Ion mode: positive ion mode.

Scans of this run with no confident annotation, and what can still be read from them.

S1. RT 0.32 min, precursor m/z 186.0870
70.066 (65, C4H8N+ loss of C3H4N2O3), 82.066 (93, C5H8N+ loss of C2H4N2O3), 87.056 (132, C3H7N2O+ loss of C4H5NO2), 88.039 (49, C3H6NO2+ loss of C4H6N2O), 95.059 (48, C5H7N2+ loss of C2H5NO3), 99.055 (115, C4H7N2O+ loss of C3H5NO2), 110.060 (47, C6H8NO+ loss of CH4N2O2), 114.091 (57, C6H12NO+ loss of CN2O2), 115.050 (999, C4H7N2O2+ loss of C3H5NO), 116.053 (91), 116.973 (48), 122.061 (105), 123.065 (65), 123.079 (65), 126.067 (50, C5H8N3O+ loss of C2H4O2), 126.090 (64), 128.068 (102), 138.055 (110), 140.078 (133), 140.107 (91), 141.063 (62), 142.068 (59), 142.121 (134), 148.039 (134), 148.075 (47), 166.088 (50), 167.083 (55), 186.088 (84, C7H12N3O3+ precursor)
Best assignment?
Best ion formula, uncertain: C7H12N3O3+.

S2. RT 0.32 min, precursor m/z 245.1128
70.066 (420, C4H8N+ loss of C6H9NO5), 84.081 (471, C5H10N+ loss of C5H7NO5), 100.076 (224, C5H10NO+ loss of C5H7NO4), 108.068 (341), 109.074 (173, C6H9N2+ loss of C4H8O5), 114.056 (278, C5H8NO2+ loss of C5H9NO3), 116.071 (217, C5H10NO2+ loss of C5H7NO3), 120.069 (178), 121.076 (398, C7H9N2+ loss of C3H8O5), 130.085 (172, C6H12NO2+ loss of C4H5NO3), 133.075 (329, C8H9N2+ loss of C2H8O5), 134.059 (563, C8H8NO+ loss of C2H9NO4), 137.071 (917, C7H9N2O+ loss of C3H8O4), 140.072 (235), 145.076 (355, C9H9N2+ loss of CH8O5), 149.070 (366, C8H9N2O+ loss of C2H8O4), 152.070 (282, C8H10NO2+ loss of C2H7NO3), 155.080 (999, C7H11N2O2+ loss of C3H6O3), 156.098 (169), 161.070 (407, C9H9N2O+ loss of CH8O4), 163.085 (284, C9H11N2O+ loss of CH6O4), 167.080 (425, C8H11N2O2+ loss of C2H6O3), 179.081 (411, C9H11N2O2+ loss of CH6O3), 181.097 (265, C9H13N2O2+ loss of CH2O2 + H2O), 185.090 (327, C8H13N2O3+ loss of C2H4O2), 198.112 (171), 243.134 (293), 245.112 (297, C10H17N2O5+ precursor)
Best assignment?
Likely formula C10H16N2O5 ([M+H]+, ion C10H17N2O5+). This scan alone may not settle the call.

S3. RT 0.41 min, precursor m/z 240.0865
84.081 (83, C5H10N+ loss of C6H4O5), 94.028 (171, C5H4NO+ loss of C6H10O4), 94.067 (69), 107.048 (106, C7H7O+ loss of C4H7NO4), 108.081 (86, C7H10N+ loss of C4H4O5), 109.072 (75), 112.040 (138, C5H6NO2+ loss of C6H8O3), 113.059 (116, C6H9O2+ loss of C5H5NO3), 122.025 (188, C6H4NO2+ loss of C5H10O3), 134.060 (169, C8H8NO+ loss of C3H6O4), 140.035 (94, C6H6NO3+ loss of C5H8O2), 141.066 (67), 150.054 (142, C8H8NO2+ loss of C3H6O3), 152.069 (138, C8H10NO2+ loss of C3H4O3), 162.030 (73), 162.090 (67, C10H12NO+ loss of CH2O4), 164.071 (102, C9H10NO2+ loss of C2H4O3), 166.096 (218), 168.061 (102), 178.096 (88), 179.056 (999), 180.059 (137), 193.070 (121), 196.102 (91), 210.086 (135), 222.084 (69), 224.089 (393), 238.102 (87)
Annotation?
Best ion formula, uncertain: C11H14NO5+.

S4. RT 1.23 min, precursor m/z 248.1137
84.961 (48), 96.069 (61), 182.064 (129), 189.101 (129), 202.072 (295, C9H8N5O+ loss of C2H6O), 202.108 (47, C10H12N5+ loss of CH2O2), 203.076 (67), 214.074 (157, C10H8N5O+ loss of CH6O), 215.080 (483), 216.088 (81, C10H10N5O+ loss of CH4O), 217.097 (355), 218.104 (168, C10H12N5O+ loss of CH2O), 230.104 (767, C11H12N5O+ loss of H2O), 231.109 (151), 248.114 (999, C11H14N5O2+ precursor)
Which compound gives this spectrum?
Likely formula C11H13N5O2 ([M+H]+, ion C11H14N5O2+).
Candidates for C11H13N5O2 [M+H]+, with the chance of each: CC(CO)c1cn2c3nc[nH]c3c(=O)n(C)c2n1 (in silico), p=0.17; something else, p=0.83

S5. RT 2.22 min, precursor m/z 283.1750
84.081 (45), 87.043 (46, C4H7O2+ loss of C8H20O5), 89.060 (999, C4H9O2+ loss of C8H18O5), 109.029 (41, C6H5O2+ loss of C6H22O5), 111.057 (40), 120.083 (72), 133.085 (367, C6H13O3+ loss of C6H14O4), 138.051 (40), 149.057 (131), 150.056 (88), 158.081 (51), 166.081 (44), 171.080 (41), 179.086 (52), 204.072 (42), 244.093 (44), 267.111 (59), 283.178 (43)
Identity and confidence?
[M+H]+ of C12H26O7; best candidate, uncertain: Hexaethylene glycol, OCCOCCOCCOCCOCCOCCO. This scan alone may not settle the call.
Candidates for C12H26O7 [M+H]+, with the chance of each: Hexaethylene glycol, OCCOCCOCCOCCOCCOCCO, p=0.54; something else, p=0.46

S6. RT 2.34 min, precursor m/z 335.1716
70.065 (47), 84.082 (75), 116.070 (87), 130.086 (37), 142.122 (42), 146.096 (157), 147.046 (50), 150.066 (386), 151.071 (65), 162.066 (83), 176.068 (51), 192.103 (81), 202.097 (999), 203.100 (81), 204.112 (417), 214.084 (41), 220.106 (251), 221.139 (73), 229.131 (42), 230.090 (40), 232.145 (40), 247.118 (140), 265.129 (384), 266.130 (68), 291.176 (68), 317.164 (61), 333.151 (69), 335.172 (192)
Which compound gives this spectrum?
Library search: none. Ranked ion formulas (unconfirmed): C16H23N4O4+ (score 0.58, explains 87%). The first would be C16H22N4O4 as [M+H]+. Assuming C16H23N4O4+: assigned ions: 265.129 C12H17N4O3+, 247.118 C12H15N4O2+, 230.090 C12H12N3O2+, 220.106 C11H14N3O2+, 204.112 C11H14N3O+, 202.097 C11H12N3O+, 192.103 C11H14NO2+, 176.068 C5H10N3O4+, 162.066 C8H8N3O+, 150.066 C7H8N3O+, 146.096 C10H12N+, 142.122 C8H16NO+, 116.070 C5H10NO2+, 84.082 C5H10N+, 70.065 C4H8N+.

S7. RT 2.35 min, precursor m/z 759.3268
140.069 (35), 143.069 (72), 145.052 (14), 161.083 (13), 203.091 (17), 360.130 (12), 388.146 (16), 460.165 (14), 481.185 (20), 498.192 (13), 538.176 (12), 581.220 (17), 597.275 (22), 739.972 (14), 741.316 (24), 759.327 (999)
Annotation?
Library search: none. Ranked ion formulas (unconfirmed): C45H47N2O9+ (score 0.14, explains 94%). Neutral losses: H2O to 741.316, C6H10O5 to 597.275.

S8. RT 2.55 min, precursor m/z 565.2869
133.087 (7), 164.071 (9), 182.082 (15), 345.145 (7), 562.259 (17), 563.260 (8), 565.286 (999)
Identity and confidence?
Best ion formula, uncertain: C24H46NaO13+. Another ion of the same compound would help confirm this.

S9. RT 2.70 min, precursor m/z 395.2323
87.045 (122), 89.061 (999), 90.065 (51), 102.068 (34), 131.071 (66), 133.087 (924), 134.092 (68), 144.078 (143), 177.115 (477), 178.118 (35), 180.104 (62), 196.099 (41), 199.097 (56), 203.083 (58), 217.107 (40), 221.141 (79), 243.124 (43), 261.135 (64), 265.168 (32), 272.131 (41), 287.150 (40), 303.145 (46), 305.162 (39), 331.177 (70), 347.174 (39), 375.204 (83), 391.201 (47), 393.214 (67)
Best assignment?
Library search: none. Formula: undetermined. By mass alone: 89.061 C4H9O2+, 87.045 C4H7O2+.

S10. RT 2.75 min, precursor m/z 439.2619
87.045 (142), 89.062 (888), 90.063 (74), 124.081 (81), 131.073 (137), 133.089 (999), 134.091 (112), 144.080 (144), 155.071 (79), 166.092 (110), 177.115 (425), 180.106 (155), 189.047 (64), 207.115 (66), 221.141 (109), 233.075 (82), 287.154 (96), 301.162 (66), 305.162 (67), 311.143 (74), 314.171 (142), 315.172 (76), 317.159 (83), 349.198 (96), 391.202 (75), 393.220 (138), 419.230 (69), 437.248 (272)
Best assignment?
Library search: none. Formula: undetermined. Neutral losses: C2H6O to 393.220. By mass alone: 87.045 C4H7O2+.

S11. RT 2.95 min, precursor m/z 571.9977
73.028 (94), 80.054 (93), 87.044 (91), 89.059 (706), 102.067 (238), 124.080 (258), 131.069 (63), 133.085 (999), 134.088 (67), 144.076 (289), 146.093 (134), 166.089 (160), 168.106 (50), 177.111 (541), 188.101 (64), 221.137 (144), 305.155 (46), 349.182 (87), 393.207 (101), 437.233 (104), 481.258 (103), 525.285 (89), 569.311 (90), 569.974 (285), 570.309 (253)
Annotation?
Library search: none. Formula: undetermined. By mass alone: 89.059 C4H9O2+, 87.044 C4H7O2+, 73.028 C3H5O2+.

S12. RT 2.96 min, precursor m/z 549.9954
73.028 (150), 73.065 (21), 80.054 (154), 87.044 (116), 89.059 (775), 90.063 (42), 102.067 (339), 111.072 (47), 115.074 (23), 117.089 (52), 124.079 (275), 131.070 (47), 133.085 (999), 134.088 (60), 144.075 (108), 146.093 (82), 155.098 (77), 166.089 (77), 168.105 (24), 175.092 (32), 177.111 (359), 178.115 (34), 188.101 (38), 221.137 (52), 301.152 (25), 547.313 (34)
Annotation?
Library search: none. Formula: undetermined. By mass alone: 89.059 C4H9O2+, 87.044 C4H7O2+, 73.028 C3H5O2+.

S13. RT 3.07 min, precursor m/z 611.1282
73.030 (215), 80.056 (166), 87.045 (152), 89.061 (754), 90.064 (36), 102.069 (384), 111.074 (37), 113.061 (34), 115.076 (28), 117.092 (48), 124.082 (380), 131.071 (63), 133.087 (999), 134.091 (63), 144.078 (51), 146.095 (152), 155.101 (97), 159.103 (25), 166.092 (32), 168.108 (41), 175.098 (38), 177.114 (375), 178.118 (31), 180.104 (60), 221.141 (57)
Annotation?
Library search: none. Formula: undetermined. By mass alone: 89.061 C4H9O2+, 87.045 C4H7O2+, 73.030 C3H5O2+.

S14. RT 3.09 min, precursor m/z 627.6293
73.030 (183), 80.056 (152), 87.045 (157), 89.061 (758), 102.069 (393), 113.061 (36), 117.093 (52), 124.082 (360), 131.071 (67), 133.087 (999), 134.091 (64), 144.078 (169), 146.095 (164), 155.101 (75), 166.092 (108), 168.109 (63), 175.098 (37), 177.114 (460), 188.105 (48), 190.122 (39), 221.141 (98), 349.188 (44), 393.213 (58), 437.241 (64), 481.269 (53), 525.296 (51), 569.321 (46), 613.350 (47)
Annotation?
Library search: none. Formula: undetermined. By mass alone: 89.061 C4H9O2+, 87.045 C4H7O2+, 73.030 C3H5O2+.

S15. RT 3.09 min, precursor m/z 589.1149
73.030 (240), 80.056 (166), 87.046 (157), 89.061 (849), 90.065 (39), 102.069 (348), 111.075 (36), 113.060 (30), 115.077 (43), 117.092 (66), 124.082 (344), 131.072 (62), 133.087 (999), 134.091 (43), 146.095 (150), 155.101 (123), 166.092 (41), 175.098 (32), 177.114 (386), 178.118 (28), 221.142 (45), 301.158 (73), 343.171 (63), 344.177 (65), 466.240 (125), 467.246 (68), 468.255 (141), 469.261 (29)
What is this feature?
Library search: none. Formula: undetermined. By mass alone: 89.061 C4H9O2+, 87.046 C4H7O2+, 73.030 C3H5O2+.

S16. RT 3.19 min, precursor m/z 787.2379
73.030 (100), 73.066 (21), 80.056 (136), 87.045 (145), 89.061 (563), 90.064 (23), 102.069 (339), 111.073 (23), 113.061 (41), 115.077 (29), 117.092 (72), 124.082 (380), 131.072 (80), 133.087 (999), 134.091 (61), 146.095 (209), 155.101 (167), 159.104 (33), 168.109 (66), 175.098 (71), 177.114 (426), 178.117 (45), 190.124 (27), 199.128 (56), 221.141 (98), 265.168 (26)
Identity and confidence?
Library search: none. Formula: undetermined. By mass alone: 117.092 C6H13O2+, 89.061 C4H9O2+, 87.045 C4H7O2+, 73.030 C3H5O2+.

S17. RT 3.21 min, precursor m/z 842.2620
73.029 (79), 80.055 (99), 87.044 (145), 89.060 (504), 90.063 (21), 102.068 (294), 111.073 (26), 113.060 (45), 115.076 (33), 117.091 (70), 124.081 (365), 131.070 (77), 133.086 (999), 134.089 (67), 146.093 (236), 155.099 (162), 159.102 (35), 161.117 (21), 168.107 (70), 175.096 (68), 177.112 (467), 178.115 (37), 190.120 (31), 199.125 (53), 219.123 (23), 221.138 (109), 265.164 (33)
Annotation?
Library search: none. Formula: undetermined. By mass alone: 89.060 C4H9O2+, 87.044 C4H7O2+, 73.029 C3H5O2+.

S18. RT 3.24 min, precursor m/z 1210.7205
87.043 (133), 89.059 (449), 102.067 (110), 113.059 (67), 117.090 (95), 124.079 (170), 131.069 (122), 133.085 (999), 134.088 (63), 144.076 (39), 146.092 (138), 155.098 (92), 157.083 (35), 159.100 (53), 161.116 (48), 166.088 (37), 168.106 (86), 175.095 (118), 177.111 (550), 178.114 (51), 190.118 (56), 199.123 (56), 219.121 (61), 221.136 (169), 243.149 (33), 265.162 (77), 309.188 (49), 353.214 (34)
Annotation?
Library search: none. Formula: undetermined. By mass alone: 89.059 C4H9O2+, 87.043 C4H7O2+.

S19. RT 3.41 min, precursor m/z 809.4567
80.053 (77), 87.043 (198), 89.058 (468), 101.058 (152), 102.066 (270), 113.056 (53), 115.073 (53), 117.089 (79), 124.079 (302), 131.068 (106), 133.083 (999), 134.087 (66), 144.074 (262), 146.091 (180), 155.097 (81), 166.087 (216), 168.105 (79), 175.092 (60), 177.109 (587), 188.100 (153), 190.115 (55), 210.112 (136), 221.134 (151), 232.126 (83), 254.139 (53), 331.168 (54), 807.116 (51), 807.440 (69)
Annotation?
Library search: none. Formula: undetermined. By mass alone: 89.058 C4H9O2+, 87.043 C4H7O2+.
